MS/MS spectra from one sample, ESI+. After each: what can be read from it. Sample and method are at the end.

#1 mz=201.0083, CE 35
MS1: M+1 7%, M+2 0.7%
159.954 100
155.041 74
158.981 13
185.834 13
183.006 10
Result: Reads as inorganic or metal-containing ion. A better scan would help confirm this. RT = 0.2 min

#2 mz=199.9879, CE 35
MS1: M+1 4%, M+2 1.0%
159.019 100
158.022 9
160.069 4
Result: Reads as inorganic or metal-containing ion. A better scan would help confirm this. RT = 0.3 min

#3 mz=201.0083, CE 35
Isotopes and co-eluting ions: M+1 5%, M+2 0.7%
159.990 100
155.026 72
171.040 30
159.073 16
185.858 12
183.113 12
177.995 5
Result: Reads as inorganic or metal-containing ion. A better scan would help confirm this. RT = 0.8 min

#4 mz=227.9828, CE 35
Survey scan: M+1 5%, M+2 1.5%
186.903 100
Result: Reads as inorganic or metal-containing ion. A better scan would help confirm this. RT = 1.3 min

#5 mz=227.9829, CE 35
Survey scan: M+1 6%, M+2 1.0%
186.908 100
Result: Reads as inorganic or metal-containing ion. A better scan would help confirm this. RT = 1.6 min

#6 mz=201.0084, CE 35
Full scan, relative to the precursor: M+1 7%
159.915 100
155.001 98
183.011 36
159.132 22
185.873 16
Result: Reads as inorganic or metal-containing ion. A better scan would help confirm this. RT = 3.8 min

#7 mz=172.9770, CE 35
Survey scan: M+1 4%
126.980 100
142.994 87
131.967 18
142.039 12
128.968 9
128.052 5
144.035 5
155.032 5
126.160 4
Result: Reads as inorganic or metal-containing ion. A better scan would help confirm this. RT = 7.2 min

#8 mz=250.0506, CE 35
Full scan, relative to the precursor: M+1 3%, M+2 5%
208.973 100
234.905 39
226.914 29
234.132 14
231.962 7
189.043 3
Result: Reads as inorganic or metal-containing ion. RT = 9.1 min

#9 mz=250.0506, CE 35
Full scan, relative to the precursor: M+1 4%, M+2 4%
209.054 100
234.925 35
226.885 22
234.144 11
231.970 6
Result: Reads as inorganic or metal-containing ion. A better scan would help confirm this. RT = 9.5 min

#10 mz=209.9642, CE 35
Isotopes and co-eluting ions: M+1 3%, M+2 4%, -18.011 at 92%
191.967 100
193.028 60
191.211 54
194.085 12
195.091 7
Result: Reads as inorganic or metal-containing ion. A better scan would help confirm this. RT = 10.1 min

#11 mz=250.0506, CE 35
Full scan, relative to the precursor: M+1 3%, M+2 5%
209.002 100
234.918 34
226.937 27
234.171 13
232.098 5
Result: Reads as inorganic or metal-containing ion. A better scan would help confirm this. RT = 11.0 min

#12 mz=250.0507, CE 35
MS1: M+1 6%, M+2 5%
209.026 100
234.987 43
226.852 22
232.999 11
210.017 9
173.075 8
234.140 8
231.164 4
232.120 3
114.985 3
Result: Reads as inorganic or metal-containing ion. A better scan would help confirm this. RT = 13.1 min

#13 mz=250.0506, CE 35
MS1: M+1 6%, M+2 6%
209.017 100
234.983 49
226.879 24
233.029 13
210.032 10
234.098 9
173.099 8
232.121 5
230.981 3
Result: Reads as inorganic or metal-containing ion. A better scan would help confirm this. RT = 13.6 min

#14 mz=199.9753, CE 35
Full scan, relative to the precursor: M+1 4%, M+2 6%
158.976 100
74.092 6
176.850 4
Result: Reads as inorganic or metal-containing ion. A better scan would help confirm this. RT = 14.0 min

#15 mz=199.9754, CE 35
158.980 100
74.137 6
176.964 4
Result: Reads as inorganic or metal-containing ion. A better scan would help confirm this. The spectrum may be mixed. RT = 14.5 min

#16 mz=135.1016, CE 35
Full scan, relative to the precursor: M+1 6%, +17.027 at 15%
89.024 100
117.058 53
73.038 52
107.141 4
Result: Ion formula probably C6H15O3+. Some main peaks are unassigned, so the spectrum may be mixed. RT = 17.7 min

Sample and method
Mass spectrometer: LTQ-Orbitrap XL (Thermo Fisher Scientific)
This injection: blank or medium control
Project: Physcomitrella patens metabolite analysis using stable isotopes
Accession: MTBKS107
